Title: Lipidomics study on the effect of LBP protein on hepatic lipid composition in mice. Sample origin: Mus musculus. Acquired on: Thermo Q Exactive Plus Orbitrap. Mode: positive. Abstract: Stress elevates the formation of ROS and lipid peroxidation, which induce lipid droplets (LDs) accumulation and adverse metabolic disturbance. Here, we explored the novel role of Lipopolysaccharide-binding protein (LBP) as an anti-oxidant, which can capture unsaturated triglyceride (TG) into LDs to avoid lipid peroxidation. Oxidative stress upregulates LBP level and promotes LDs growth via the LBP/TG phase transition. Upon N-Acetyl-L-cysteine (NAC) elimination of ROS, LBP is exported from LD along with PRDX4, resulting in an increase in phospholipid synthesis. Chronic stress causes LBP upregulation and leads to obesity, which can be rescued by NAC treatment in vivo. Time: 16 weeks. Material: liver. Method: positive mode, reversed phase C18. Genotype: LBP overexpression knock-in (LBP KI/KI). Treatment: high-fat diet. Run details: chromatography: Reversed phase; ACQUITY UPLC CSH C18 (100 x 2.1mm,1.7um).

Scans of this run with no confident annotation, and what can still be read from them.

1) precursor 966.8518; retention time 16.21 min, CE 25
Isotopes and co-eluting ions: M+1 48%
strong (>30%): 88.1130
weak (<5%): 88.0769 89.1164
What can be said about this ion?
Tentative composition C62H112NO6+. (p = 0.81)

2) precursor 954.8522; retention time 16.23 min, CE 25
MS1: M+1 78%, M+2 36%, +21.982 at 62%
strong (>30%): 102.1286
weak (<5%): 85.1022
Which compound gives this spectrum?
Tentative composition C61H112NO6+. (p = 0.77).
Annotated peaks: m/z 85.1022 C6H13+

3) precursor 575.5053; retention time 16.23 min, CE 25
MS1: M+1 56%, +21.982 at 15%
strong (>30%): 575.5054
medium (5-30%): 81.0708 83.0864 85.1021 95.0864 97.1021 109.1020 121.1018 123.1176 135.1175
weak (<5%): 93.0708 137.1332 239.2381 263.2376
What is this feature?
Ion C37H67O4+, likely [M+H-H2O]+ of C37H68O5; structure open. Class: Glycerolipids. (p = 0.91).
Annotated peaks: m/z 81.0708 C6H9+; m/z 83.0864 C6H11+; m/z 85.1021 C6H13+; m/z 93.0708 C7H9+; m/z 95.0864 C7H11+; m/z 97.1021 C7H13+; m/z 109.1020 C8H13+; m/z 121.1018 C9H13+; m/z 123.1176 C9H15+; m/z 135.1175 C10H15+; m/z 137.1332 C10H17+; m/z 239.2381 C16H31O+; m/z 575.5054 precursor

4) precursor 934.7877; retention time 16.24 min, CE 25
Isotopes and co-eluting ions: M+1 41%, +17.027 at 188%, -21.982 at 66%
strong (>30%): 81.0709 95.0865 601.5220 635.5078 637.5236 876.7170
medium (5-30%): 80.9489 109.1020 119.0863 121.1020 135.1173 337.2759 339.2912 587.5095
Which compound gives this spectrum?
Tentative composition C60H104NO6+. (p = 0.89).
Annotated peaks: m/z 81.0709 C6H9+; m/z 95.0865 C7H11+; m/z 109.1020 C8H13+; m/z 119.0863 C9H11+; m/z 121.1020 C9H13+; m/z 135.1173 C10H15+; m/z 337.2759 C21H37O3+; m/z 339.2912 C21H39O3+; m/z 587.5095 C38H67O4+; m/z 601.5220 C39H69O4+; m/z 635.5078 C42H67O4+; m/z 637.5236 C42H69O4+; m/z 876.7170 C56H94NO6+ loss of C4H10

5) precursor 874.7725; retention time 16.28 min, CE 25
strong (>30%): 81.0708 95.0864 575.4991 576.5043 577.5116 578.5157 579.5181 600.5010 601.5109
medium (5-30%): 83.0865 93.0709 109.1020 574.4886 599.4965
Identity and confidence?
Small ions: 109.1020 C8H13+, 95.0864 C7H11+, 93.0709 C7H9+, 83.0865 C6H11+, 81.0708 C6H9+.

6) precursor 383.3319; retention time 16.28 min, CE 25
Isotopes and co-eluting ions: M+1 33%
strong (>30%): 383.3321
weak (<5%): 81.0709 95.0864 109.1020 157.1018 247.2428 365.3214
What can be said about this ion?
[M+H]+ of C27H42O; best candidate, uncertain: 3,5-cholestadien-7-one, CC(C)CCCC(C)C1CCC2C3C(=O)C=C4C=CCCC4(C)C3CCC12C. (p = 0.51).
Possible structures (probability): 3,5-cholestadien-7-one, CC(C)CCCC(C)C1CCC2C3C(=O)C=C4C=CCCC4(C)C3CCC12C as [M+H]+ (0.51); CC(C)CCCC(C)C1CCC2C3=CC=C4CC(=O)CCC4(C)C3CCC21C as [M+H]+ (0.13); 7-Oxocholesterol, CC(C)CCCC(C)C1CCC2C3C(=O)C=C4CC(O)CCC4(C)C3CCC12C as [M+H-H2O]+ (0.04); CC(C)CCCC(C)C1CCC2C3C(C=O)=C4C=CCCC4(C)C3CCC12C as [M+H]+ (0.04); something else (0.28)
Annotated peaks: m/z 81.0709 C6H9+; m/z 95.0864 C7H11+; m/z 109.1020 C8H13+; m/z 157.1018 C12H13+; m/z 383.3321 precursor

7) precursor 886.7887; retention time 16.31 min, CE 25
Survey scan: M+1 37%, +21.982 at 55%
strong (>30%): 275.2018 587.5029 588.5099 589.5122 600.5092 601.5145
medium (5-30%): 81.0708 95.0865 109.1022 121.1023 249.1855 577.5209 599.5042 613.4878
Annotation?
The ion is C56H104NO6+.

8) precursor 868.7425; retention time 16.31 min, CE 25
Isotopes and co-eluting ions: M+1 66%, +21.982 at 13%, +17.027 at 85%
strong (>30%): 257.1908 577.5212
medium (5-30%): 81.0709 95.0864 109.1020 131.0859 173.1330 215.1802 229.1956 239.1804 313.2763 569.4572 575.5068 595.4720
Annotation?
The ion is C55H98NO6+.

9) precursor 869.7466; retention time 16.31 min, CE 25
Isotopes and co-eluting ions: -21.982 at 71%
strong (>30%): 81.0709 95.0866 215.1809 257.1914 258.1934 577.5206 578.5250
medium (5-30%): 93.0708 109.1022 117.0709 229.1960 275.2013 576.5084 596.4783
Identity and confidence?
The ion is C55H98NO6+. Class: Glycerolipids. The selected precursor is its M+1 isotope peak. (p = 0.95)

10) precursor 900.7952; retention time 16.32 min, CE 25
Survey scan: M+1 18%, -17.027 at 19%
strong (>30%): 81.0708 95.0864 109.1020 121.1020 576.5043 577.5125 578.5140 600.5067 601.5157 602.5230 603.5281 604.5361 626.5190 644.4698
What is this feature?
The ion is C57H104NO6+. The selected precursor is its M+2 isotope peak. (p = 0.97)

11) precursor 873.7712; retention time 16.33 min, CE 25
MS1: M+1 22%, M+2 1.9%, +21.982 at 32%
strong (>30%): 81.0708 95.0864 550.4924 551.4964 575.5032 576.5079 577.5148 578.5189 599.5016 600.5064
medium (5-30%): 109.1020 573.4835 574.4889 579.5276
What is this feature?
Tentative composition C54H101N2O6+. Another ion of the same compound would help confirm this. (p = 0.83).
Annotated peaks: m/z 81.0708 C6H9+; m/z 95.0864 C7H11+; m/z 109.1020 C8H13+; m/z 574.4889 C36H64NO4+; m/z 575.5032 C32H67N2O6+; m/z 578.5189 C36H68NO4+

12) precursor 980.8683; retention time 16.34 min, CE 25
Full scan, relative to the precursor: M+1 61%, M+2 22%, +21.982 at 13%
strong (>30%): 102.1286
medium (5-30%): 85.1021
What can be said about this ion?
Tentative composition C63H114NO6+. (p = 0.74).
Annotated peaks: m/z 85.1021 C6H13+

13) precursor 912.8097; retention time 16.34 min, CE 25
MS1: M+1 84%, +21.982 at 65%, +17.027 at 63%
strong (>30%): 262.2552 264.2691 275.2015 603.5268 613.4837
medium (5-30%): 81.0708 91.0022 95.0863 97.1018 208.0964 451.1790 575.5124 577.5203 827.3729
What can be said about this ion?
Tentative composition C58H106NO6+. This scan alone may not settle the call.

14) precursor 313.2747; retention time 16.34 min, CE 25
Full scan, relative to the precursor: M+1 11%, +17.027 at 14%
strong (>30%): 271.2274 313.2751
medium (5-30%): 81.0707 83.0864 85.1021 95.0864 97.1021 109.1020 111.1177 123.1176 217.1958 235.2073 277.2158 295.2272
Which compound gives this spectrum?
The ion is C19H37O3+. May be an in-source fragment. (p = 0.99).
Annotated peaks: m/z 81.0707 C6H9+; m/z 83.0864 C6H11+; m/z 85.1021 C6H13+; m/z 95.0864 C7H11+; m/z 97.1021 C7H13+; m/z 109.1020 C8H13+; m/z 111.1177 C8H15+; m/z 123.1176 C9H15+; m/z 235.2073 C16H27O+ loss of C3H10O2; m/z 313.2751 precursor

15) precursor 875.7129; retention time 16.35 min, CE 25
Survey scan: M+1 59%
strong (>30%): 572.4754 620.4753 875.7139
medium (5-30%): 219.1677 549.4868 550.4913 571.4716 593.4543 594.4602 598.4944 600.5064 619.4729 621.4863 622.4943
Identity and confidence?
The ion is C55H96NaO6+. This scan alone may not settle the call.
